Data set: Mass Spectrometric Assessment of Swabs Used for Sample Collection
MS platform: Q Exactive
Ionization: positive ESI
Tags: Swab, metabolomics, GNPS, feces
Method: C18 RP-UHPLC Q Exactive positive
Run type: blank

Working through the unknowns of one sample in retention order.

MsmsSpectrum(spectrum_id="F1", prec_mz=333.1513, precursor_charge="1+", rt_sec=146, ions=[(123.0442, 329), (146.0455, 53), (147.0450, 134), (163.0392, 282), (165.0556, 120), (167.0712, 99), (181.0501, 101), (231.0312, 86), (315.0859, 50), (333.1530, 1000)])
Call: [M+Na]+ of C13H26O8; best candidate, uncertain: O=COCCOCCOCCOCCOCCOCCO. Another ion of the same compound would help confirm this. (p = 0.60)

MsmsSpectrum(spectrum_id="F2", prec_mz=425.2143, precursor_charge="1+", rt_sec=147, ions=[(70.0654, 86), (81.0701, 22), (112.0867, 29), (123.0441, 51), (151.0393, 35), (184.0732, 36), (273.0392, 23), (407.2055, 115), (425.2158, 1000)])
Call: Losses from the precursor: H2O to 407.2055. Small ions: 123.0441 C7H7O2+, 112.0867 C5H10N3+, 81.0701 C6H9+, 70.0654 C4H8N+. Commonly read as 70.0654 (proline immonium), though other structures fit. Ranked ion formulas (unconfirmed): C18H29N6O6+ 0.43.

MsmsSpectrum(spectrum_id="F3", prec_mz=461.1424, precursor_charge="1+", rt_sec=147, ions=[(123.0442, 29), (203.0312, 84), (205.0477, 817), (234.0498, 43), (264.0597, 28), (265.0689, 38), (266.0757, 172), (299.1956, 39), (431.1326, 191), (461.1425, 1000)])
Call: Losses from the precursor: CH2O to 431.1326. C21H26NaO10+; most likely C21H26O10 as [M+Na]+. No structure assigned. (p = 0.84).
Candidates for C21H26O10 [M+Na]+, with the chance of each: COc1cc(C(=O)C(CO)Oc2c(OC)cc(C(O)C(O)CO)cc2OC)ccc1O (in silico): 23%; something else: 77%

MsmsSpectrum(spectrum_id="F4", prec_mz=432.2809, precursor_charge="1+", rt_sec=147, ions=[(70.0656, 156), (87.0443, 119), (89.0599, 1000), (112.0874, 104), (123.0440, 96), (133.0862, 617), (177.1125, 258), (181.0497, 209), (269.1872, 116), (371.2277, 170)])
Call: [M+NH4]+ of C18H38O10, probably Nonaethylene glycol, OCCOCCOCCOCCOCCOCCOCCOCCOCCO. Likely class: Organooxygen compounds. (p = 0.82).
Candidates for C18H38O10 [M+NH4]+, with the chance of each: Nonaethylene glycol, OCCOCCOCCOCCOCCOCCOCCOCCOCCO: 82%; something else: 18%

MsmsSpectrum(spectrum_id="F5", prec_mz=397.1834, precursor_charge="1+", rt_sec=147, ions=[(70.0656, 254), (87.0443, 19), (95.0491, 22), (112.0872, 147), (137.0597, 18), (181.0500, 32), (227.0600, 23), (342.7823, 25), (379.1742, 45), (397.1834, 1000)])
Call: Losses from the precursor: H2O to 379.1742. Small ions: 112.0872 C5H10N3+, 87.0443 C4H7O2+, 70.0656 C4H8N+. Commonly read as 70.0656 (proline immonium), though other structures fit. Ranked ion formulas (unconfirmed): C16H25N6O6+ 0.34.

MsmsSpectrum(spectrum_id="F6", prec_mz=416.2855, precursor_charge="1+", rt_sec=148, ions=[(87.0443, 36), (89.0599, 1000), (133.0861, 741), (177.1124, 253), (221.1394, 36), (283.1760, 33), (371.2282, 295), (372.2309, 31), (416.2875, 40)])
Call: Losses from the precursor: C2H7N to 371.2282. C18H42NO9+; most likely C18H38O9 as [M+NH4]+. No structure assigned. Likely class: Organooxygen compounds. (p = 0.84).
Candidates for C18H38O9 [M+NH4]+, with the chance of each: 3,6,9,12,15,18,21,24-octaoxahexacosan-1-ol, CCOCCOCCOCCOCCOCCOCCOCCOCCO: 41%; something else: 59%

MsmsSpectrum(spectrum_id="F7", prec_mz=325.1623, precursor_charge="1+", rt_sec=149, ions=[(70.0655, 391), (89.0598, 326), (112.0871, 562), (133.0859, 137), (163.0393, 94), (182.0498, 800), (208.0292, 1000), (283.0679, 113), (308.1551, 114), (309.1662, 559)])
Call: Small ions: 112.0871 C5H10N3+, 89.0598 C4H9O2+, 70.0655 C4H8N+. Commonly read as 89.0598 (polyethylene glycol unit), 70.0655 (proline immonium), though other structures fit.

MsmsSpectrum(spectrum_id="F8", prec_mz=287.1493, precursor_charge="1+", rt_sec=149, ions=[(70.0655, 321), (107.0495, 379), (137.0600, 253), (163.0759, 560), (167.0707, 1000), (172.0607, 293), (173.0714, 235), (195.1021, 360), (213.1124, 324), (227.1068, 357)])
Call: Small ions: 107.0495 C7H7O+, 70.0655 C4H8N+. Commonly read as 70.0655 (proline immonium), though other structures fit.

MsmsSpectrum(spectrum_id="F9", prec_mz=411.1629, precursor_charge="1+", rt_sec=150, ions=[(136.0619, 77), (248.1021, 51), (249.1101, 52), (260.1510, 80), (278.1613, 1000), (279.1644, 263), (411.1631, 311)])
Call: Ion formula probably C18H28NaO9+. Another ion of the same compound would help confirm this. Some main peaks are unassigned, so the spectrum may be mixed.

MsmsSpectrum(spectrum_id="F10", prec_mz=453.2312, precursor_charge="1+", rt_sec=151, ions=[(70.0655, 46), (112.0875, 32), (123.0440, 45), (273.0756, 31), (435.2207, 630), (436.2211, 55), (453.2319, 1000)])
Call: Losses from the precursor: H2O to 435.2207. C19H34N4NaO7+; most likely C19H34N4O7 as [M+Na]+. No structure assigned. Another ion of the same compound would help confirm this. (p = 0.72)

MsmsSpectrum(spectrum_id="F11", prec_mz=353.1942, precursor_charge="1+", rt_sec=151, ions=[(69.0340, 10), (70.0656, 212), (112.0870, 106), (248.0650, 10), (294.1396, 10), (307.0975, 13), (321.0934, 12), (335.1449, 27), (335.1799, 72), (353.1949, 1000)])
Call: Small ions: 112.0870 C5H10N3+, 70.0656 C4H8N+. Commonly read as 70.0656 (proline immonium), though other structures fit.

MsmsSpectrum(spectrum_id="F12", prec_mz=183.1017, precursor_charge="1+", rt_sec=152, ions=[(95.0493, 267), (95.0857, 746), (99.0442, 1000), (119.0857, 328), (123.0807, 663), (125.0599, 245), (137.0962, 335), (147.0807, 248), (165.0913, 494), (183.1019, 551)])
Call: Losses from the precursor: H2O to 165.0913, CH2O2 to 137.0962, C2H4O2 to 123.0807, CH2O2 + H2O to 119.0857. Small ions: 137.0962 C9H13O+, 125.0599 C7H9O2+, 123.0807 C8H11O+, 119.0857 C9H11+, 99.0442 C5H7O2+, 95.0857 C7H11+, 95.0493 C6H7O+.

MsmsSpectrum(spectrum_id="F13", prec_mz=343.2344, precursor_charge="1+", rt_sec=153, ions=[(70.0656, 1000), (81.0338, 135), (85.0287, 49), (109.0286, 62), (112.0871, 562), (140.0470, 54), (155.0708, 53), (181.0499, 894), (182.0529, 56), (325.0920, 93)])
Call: Small ions: 112.0871 C5H10N3+, 109.0286 C6H5O2+, 81.0338 C5H5O+, 70.0656 C4H8N+. Commonly read as 70.0656 (proline immonium), though other structures fit.

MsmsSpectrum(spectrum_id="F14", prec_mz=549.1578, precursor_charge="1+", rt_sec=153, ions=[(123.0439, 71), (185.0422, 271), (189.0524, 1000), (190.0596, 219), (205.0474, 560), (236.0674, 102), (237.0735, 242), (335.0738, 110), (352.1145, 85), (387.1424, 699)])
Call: Ion formula probably C24H30NaO13+. This scan alone may not settle the call. (p = 0.71)

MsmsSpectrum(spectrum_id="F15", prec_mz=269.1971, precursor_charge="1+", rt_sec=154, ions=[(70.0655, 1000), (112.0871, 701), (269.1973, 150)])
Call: Ion formula probably C13H25N4O2+. (p = 0.71)

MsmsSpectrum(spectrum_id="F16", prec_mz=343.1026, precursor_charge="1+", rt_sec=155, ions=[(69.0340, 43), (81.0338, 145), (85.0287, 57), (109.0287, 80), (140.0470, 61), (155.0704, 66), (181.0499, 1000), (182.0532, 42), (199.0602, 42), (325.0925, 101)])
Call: Losses from the precursor: H2O to 325.0925, C6H10O5 to 181.0499. [M+H-H2O]+ of C15H20O10; a weak lead is COc1cc(C(=O)OCC2OC(O)C(O)C(O)C2O)cc(OC)c1O or something close to it. Likely class: Tannins. (p = 0.52).
Candidates for C15H20O10 [M+H-H2O]+, with the chance of each: COc1cc(C(=O)OCC2OC(O)C(O)C(O)C2O)cc(OC)c1O: 41%; Benzoic acid + 1O, 2MeO, O-Hex, COc1cc(C(=O)OC2OC(CO)C(O)C(O)C2O)cc(OC)c1O: 5%; something else: 54%

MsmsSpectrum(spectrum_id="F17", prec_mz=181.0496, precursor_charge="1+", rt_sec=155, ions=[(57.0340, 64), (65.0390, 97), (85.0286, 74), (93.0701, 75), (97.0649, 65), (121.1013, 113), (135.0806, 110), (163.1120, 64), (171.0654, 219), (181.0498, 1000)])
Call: Ion formula C9H9O4+; adduct and structure open. May be an in-source fragment. (p = 1.00)

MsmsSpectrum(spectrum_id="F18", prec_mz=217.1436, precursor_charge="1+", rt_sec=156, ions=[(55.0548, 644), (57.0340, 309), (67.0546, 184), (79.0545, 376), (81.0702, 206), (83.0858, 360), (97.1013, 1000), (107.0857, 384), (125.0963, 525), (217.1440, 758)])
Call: A weak lead: MG 8:0;O, C11H22O5, [M+H-H2O]+. (p = 0.77)

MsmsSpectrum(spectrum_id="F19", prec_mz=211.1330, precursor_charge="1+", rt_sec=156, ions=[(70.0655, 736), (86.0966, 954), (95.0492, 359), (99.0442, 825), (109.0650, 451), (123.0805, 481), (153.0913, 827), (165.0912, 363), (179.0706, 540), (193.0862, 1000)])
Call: Losses from the precursor: C2H6O to 165.0912. Small ions: 123.0805 C8H11O+, 109.0650 C7H9O+, 99.0442 C5H7O2+, 95.0492 C6H7O+, 86.0966 C5H12N+. Commonly read as 86.0966 (leucine or isoleucine immonium), though other structures fit.

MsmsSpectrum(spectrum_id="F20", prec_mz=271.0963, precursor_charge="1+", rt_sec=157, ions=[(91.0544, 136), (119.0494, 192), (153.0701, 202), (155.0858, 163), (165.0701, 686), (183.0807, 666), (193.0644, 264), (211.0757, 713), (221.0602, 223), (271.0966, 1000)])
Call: Losses from the precursor: C2H4O2 to 211.0757. [M+H]+ of C16H14O4; a weak lead is COc1cc(C=Cc2ccc(O)c(C=O)c2)ccc1O or something close to it. Likely class: Stilbenes. (p = 0.50).
Candidates for C16H14O4 [M+H]+, with the chance of each: COc1cc(C=Cc2ccc(O)c(C=O)c2)ccc1O: 12%; COc1cc(C=Cc2ccc(O)cc2)cc(C=O)c1O (in silico): 5%; something else: 83%

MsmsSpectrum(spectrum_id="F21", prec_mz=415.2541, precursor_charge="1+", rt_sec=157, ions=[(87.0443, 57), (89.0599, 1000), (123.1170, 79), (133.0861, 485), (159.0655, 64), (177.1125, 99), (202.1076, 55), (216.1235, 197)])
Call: [M+H]+ of C18H38O10; a weak lead is Nonaethylene glycol, OCCOCCOCCOCCOCCOCCOCCOCCOCCO or something close to it. (p = 0.66).
Candidates for C18H38O10 [M+H]+, with the chance of each: Nonaethylene glycol, OCCOCCOCCOCCOCCOCCOCCOCCOCCO: 36%; something else: 64%

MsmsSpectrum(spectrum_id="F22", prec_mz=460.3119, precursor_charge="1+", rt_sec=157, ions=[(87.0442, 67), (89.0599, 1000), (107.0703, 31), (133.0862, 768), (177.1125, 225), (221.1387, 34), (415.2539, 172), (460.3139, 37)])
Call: Losses from the precursor: C2H7N to 415.2539. [M+NH4]+ of C20H42O10; best candidate, uncertain: PEG-10EO, CCOCCOCCOCCOCCOCCOCCOCCOCCOCCO. Likely class: Organooxygen compounds. (p = 0.55).
Candidates for C20H42O10 [M+NH4]+, with the chance of each: PEG-10EO, CCOCCOCCOCCOCCOCCOCCOCCOCCOCCO: 55%; something else: 45%

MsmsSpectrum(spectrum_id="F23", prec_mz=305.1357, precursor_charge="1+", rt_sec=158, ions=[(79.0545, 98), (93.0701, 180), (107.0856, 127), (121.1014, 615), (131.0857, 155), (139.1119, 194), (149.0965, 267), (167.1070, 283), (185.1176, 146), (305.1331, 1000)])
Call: Small ions: 149.0965 C10H13O+, 139.1119 C9H15O+, 131.0857 C10H11+, 107.0856 C8H11+, 93.0701 C7H9+, 79.0545 C6H7+. Ranked ion formulas (unconfirmed): C15H22NaO5+ 0.17; C12H21N2O7+ 0.14.

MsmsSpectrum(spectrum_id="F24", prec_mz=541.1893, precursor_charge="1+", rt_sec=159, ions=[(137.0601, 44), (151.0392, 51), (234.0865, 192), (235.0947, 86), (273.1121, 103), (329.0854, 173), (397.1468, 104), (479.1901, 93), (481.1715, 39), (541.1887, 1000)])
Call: Unknown.

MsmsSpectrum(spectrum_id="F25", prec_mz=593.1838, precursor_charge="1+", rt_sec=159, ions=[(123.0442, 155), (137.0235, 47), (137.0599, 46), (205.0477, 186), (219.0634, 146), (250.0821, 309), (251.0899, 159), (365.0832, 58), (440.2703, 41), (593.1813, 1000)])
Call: Small ions: 123.0442 C7H7O2+. Ranked ion formulas (unconfirmed): C26H34NaO14+ 0.79. If right, neutral C26H34O14, [M+Na]+.

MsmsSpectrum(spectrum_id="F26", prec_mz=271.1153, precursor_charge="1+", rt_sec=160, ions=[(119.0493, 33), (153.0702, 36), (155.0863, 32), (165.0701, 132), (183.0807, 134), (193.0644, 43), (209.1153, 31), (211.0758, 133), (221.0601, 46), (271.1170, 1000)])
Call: Likely calcium adduct ion: CaC11H23N2OS+. (p = 0.51)

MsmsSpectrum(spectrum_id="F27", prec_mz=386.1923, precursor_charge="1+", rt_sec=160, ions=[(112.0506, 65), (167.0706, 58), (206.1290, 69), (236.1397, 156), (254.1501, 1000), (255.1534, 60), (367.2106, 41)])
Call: Losses from the precursor: C5H8O4 to 254.1501. [M+H]+ of C17H27N3O7; a weak lead is CCCCC(CC)C(=O)ONc1ccn(C2OC(CO)C(O)C2O)c(=O)n1 or something close to it. Likely class: Pyrimidine nucleosides. (p = 0.50)

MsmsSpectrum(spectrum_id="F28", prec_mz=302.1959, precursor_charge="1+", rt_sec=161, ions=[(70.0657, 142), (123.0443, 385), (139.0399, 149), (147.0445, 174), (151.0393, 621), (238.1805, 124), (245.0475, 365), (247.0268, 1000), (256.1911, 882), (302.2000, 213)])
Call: Losses from the precursor: CH2O2 to 256.1911, CH2O2 + H2O to 238.1805. Ion formula probably C15H28NO5+. This scan alone may not settle the call. (p = 0.89).
Candidates, with the chance of each: Dihydroartemisinin, CC1CCC2C(C)C(O)OC3OC4(C)CCC1C32OO4 as [M+NH4]+: 22%; Glu-C10:0, CCCCCCCCCC(=O)NC(CCC(=O)O)C(=O)O as [M+H]+: 11%; something else: 67%

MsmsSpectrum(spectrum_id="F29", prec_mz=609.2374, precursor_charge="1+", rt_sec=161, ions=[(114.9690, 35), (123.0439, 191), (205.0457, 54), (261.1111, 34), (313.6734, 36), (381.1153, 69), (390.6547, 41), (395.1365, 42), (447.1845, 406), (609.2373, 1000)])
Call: Losses from the precursor: C6H10O5 to 447.1845. Ion formula probably C24H42NaO16+. This scan alone may not settle the call. (p = 0.77)

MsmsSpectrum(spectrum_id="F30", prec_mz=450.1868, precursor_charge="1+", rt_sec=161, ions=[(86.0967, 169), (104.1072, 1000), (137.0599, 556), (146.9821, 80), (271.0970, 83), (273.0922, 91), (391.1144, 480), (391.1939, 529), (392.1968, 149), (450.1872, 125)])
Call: Losses from the precursor: C3H9N to 391.1144. Likely the lipid LPC 9:1;O2 (C17H34NO9P, [M+Na]+). (p = 0.88)
